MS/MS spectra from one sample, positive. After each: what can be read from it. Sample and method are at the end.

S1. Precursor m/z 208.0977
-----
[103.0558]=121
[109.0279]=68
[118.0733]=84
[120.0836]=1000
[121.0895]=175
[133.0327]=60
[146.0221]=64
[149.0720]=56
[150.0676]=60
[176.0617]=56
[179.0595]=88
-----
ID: Best ion formula, uncertain: C11H14NO3+. This scan alone may not settle the call. Some main peaks are unassigned, so the spectrum may be mixed. Elutes at 2.9 min.

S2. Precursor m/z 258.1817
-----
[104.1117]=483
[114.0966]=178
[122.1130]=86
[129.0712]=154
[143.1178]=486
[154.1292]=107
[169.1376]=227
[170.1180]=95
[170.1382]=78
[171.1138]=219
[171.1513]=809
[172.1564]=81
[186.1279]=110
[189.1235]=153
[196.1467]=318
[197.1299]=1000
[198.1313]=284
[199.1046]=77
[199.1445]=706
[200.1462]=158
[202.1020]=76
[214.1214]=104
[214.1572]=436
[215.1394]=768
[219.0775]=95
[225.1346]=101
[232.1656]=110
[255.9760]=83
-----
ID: By mass alone: 171.1513 C9H19N2O+. Candidate ion formulas, none certain: C12H24N3O3+, score 0.12. Elutes at 2.9 min.

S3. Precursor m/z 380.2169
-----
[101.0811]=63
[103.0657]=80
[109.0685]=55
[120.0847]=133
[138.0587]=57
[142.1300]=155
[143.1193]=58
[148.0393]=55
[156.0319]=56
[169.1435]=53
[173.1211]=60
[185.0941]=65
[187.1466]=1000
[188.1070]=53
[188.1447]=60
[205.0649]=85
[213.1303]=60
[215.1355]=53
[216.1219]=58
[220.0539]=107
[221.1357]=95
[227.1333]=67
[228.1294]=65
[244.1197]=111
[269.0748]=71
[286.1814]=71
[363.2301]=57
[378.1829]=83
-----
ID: C19H30N3O5+; most likely C19H29N3O5 as [M+H]+. No structure assigned. This scan alone may not settle the call. Confidence 0.86. Elutes at 3.0 min.
Possible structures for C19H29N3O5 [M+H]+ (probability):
Thr-Leu-Phe, CC(C)CC(NC(=O)C(N)C(C)O)C(=O)NC(Cc1ccccc1)C(=O)O, p=0.09
Thr-Ile-Phe, CCC(C)C(NC(=O)C(N)C(C)O)C(=O)NC(Cc1ccccc1)C(=O)O, p=0.09
not listed, p=0.82
Fragment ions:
286.1814 = C18H24NO2+ (loss of CH6N2O3)
244.1197 = C11H18NO5+
205.0649 = C15H9O+
188.1447 = C13H18N+
188.1070 = C12H14NO+
187.1466 = C9H19N2O2+
185.0941 = C8H13N2O3+
148.0393 = C8H6NO2+
143.1193 = C7H15N2O+

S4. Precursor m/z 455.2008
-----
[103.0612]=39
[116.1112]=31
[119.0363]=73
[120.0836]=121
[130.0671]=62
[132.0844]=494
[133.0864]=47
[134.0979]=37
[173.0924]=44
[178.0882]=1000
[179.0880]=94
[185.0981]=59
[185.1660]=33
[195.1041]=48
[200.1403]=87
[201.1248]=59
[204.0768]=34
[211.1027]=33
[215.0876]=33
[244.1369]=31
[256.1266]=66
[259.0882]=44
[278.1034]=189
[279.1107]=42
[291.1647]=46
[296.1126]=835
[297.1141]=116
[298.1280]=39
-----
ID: By mass alone: 130.0671 C9H8N+. Candidate ion formulas, none certain: C25H31N2O4S+, score 0.08. Elutes at 3.1 min.

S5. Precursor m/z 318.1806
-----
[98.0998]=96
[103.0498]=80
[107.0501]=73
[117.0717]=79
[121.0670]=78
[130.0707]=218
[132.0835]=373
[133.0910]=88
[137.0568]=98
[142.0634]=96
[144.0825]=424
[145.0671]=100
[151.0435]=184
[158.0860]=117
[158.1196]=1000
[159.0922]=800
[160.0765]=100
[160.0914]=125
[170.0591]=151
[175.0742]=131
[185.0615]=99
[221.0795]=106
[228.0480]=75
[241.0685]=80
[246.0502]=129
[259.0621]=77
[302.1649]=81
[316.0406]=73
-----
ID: Best ion formula, uncertain: C17H24N3O3+. Class: Carboxylic acids and derivatives. Confidence 0.61. Elutes at 3.2 min.
Possible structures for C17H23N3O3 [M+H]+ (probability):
tryptophylisoleucine, CCC(C)C(NC(=O)C(N)Cc1c[nH]c2ccccc12)C(=O)O, p=0.20
CC(C)CC(NC(=O)C(N)Cc1c[nH]c2ccccc12)C(=O)O, p=0.18
not listed, p=0.62
Fragment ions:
221.0795 = C10H11N3O3+•
185.0615 = C12H9O2+
175.0742 = C9H9N3O+•
160.0765 = C10H10NO+
159.0922 = C10H11N2+
158.1196 = C8H16NO2+
144.0825 = C10H10N+
117.0717 = C9H9+
107.0501 = C7H7O+
103.0498 = C3H7N2O2+

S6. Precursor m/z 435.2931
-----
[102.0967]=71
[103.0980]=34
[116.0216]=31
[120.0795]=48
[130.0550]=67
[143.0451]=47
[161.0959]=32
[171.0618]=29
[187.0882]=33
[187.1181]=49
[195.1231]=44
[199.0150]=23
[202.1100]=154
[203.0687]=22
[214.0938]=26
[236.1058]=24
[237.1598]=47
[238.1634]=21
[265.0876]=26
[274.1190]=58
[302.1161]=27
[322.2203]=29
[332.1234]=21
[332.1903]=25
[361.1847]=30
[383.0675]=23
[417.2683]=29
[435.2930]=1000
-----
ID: C21H40N4NaO4+; most likely C21H40N4O4 as [M+Na]+. No structure assigned. This ion alone may not settle the call. Confidence 0.87. Elutes at 3.4 min.
Fragment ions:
435.2930 = C21H40N4NaO4+ precursor
203.0687 = C10H12NaO3+
202.1100 = C9H16NO4+
195.1231 = C7H16N4NaO+
187.1181 = C5H16N4NaO2+
187.0882 = C11H11N2O+
143.0451 = C5H7N2O3+
120.0795 = C6H11NNa+
116.0216 = C4H3N3Na+

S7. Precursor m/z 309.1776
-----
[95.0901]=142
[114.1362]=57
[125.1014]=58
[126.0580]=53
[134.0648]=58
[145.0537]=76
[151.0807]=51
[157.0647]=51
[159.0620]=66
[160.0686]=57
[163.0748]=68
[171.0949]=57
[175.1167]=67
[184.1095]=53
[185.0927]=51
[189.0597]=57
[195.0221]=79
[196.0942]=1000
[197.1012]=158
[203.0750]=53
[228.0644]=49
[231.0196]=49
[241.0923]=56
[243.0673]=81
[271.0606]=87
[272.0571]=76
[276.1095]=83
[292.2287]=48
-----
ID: Best ion formula, uncertain: C14H26N2NaO4+. Confidence 0.58. Elutes at 3.6 min.
Fragment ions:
196.0942 = C8H15NNaO3+
185.0927 = C8H13N2O3+
163.0748 = C8H12NaO2+
157.0647 = C11H9O+

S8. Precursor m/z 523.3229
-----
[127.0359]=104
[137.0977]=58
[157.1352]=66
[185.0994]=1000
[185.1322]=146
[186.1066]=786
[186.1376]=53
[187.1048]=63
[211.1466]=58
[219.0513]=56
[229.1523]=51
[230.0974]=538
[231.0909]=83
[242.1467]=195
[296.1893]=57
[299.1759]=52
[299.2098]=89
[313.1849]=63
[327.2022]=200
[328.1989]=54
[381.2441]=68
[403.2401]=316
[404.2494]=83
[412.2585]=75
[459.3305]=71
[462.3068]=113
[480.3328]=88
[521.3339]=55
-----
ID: By mass alone: 157.1352 C8H17N2O+, 137.0977 C9H13O+. Elutes at 3.9 min.

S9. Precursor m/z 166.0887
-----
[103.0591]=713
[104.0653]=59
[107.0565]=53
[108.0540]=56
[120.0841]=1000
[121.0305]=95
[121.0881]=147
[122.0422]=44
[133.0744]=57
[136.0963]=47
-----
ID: Precursor loses CH2O2 to 120.0841. Candidate ion formulas, none certain: C6H16NO2S+, score 0.49. Elutes at 4.5 min.

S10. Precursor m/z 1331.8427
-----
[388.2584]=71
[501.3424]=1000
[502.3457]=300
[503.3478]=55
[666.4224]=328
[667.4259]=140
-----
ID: Best ion formula, uncertain: C74H111N10O12+. This ion alone may not settle the call. Confidence 0.73. Elutes at 4.5 min.

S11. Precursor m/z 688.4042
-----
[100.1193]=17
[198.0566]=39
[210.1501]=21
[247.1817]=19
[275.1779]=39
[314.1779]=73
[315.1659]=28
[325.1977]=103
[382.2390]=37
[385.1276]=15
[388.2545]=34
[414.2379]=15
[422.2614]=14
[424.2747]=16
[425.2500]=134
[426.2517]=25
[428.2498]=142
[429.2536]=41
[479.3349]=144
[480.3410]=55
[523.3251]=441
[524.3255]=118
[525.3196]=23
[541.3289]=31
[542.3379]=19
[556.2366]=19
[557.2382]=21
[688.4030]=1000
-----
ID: C37H55N5NaO6+; most likely C37H55N5O6 as [M+Na]+. No structure assigned. This ion alone may not settle the call. Confidence 0.73. Elutes at 4.5 min.
Fragment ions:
688.4030 = C37H55N5NaO6+ precursor
325.1977 = C25H25+
314.1779 = C19H24NO3+
247.1817 = C15H23N2O+
210.1501 = C12H20NO2+
198.0566 = C12H8NO2+

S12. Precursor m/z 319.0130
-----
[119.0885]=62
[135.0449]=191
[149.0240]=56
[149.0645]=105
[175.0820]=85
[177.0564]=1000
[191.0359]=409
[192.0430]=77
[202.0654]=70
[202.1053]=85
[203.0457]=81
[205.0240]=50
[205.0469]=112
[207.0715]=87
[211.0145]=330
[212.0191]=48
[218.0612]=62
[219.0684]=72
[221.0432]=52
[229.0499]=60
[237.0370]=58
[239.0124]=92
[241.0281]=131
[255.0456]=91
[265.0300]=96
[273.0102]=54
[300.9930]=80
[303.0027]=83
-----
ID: C13H13Cl2O5+; most likely C13H12Cl2O5 as [M+H]+. No structure assigned. Class: Isocoumarins and derivatives. Confidence 0.84. Elutes at 5.0 min.
Possible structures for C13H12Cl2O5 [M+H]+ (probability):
Dichlorodiaportin, COc1cc(O)c2c(=O)oc(CC(O)C(Cl)Cl)cc2c1, p=0.39
COc1cc(O)cc2cc(CC(O)C(Cl)Cl)oc(=O)c12 (in silico), p=0.03
not listed, p=0.58
Fragment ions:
273.0102 = C12H11Cl2O3+ (loss of CH2O2)
241.0281 = C11H10ClO4+ (loss of C2H3ClO)
239.0124 = C11H8ClO4+ (loss of C2H5ClO)
191.0359 = C10H7O4+
177.0564 = C10H9O3+
149.0240 = C8H5O3+
135.0449 = C8H7O2+

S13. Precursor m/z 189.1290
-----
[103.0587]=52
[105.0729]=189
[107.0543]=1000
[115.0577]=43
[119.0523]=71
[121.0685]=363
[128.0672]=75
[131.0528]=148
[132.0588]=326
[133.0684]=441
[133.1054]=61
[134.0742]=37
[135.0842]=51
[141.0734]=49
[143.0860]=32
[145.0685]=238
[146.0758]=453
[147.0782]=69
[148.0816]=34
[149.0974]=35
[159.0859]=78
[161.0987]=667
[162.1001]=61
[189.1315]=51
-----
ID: Precursor loses C2H4 to 161.0987, C4H8 to 133.0684, C5H8 to 121.0685. Elutes at 5.2 min.

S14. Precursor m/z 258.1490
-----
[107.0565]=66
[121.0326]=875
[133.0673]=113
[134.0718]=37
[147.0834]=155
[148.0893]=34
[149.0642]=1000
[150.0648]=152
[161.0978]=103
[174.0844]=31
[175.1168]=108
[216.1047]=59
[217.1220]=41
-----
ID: Best ion formula, uncertain: C16H20NO2+. This ion alone may not settle the call. Some main peaks are unassigned, so the spectrum may be mixed. Elutes at 5.4 min.

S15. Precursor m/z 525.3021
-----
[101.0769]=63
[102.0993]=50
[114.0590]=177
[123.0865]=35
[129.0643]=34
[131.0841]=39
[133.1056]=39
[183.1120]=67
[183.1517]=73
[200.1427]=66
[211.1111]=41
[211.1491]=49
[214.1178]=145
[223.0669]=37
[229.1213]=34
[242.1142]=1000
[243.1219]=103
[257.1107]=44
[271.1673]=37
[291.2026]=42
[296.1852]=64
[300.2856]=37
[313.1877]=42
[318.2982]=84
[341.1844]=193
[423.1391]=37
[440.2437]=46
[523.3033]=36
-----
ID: Best ion formula, uncertain: C24H41N6O7+. Confidence 0.61. Elutes at 5.5 min.
Fragment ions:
440.2437 = C21H34N3O7+ (loss of C3H7N3)
341.1844 = C15H25N4O5+
313.1877 = C14H25N4O4+
291.2026 = C12H27N4O4+
242.1142 = C10H16N3O4+
214.1178 = C7H14N6O2+•
211.1491 = C16H19+

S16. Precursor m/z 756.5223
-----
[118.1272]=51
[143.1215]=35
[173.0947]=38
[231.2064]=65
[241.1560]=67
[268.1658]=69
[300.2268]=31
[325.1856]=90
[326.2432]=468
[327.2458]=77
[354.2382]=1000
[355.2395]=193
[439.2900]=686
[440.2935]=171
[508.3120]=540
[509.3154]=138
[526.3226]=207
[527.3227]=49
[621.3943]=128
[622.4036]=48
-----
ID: C37H70N7O9+; most likely C37H69N7O9 as [M+H]+. No structure assigned. Class: Polypeptides. Confidence 0.87. Elutes at 5.7 min.
Fragment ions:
241.1560 = C12H21N2O3+

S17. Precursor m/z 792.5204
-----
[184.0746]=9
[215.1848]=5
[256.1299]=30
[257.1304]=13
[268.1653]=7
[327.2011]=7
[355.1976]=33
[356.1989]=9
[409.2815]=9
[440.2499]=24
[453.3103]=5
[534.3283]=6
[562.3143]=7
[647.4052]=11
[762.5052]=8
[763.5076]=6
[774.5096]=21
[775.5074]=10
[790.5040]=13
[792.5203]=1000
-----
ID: Best ion formula, uncertain: C38H71N7NaO9+. This ion alone may not settle the call. Confidence 0.72. Elutes at 5.9 min.
Fragment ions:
792.5203 = C38H71N7NaO9+ precursor
774.5096 = C38H69N7NaO8+ (loss of H2O)
562.3143 = C27H45N3NaO8+
184.0746 = C10H11NNaO+

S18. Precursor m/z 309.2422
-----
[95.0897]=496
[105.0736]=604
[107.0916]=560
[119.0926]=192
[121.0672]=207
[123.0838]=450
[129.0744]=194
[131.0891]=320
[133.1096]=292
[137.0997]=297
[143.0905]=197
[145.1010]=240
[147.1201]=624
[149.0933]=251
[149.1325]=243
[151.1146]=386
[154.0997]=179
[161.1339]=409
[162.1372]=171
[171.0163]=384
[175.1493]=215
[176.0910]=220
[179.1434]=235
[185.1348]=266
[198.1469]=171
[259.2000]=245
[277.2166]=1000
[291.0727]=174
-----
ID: Composition C19H33O3+; not identified further. Some main peaks are unassigned, so the spectrum may be mixed. Elutes at 7.0 min.

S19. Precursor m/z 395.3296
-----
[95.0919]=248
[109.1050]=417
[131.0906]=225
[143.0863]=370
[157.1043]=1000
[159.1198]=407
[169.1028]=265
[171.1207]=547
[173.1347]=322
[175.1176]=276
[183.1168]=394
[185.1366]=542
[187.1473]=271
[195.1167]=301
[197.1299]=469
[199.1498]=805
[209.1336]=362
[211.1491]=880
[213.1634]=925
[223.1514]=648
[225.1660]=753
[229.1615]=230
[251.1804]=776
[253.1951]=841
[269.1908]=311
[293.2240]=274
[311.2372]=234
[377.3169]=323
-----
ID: Composition C28H43O+; not identified further. Elutes at 7.2 min.

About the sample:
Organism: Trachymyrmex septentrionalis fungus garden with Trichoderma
Mass spectrometer: impact
Study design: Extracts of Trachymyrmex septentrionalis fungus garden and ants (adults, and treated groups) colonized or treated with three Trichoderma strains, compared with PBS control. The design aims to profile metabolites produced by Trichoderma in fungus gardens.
Material: fungus garden
Treatment: Trichoderma sp. JKS1921
Extract: dichloromethane-methanol 2:1
Data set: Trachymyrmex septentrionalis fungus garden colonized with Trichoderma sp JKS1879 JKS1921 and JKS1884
Keywords: Fungus garden, Trichoderma
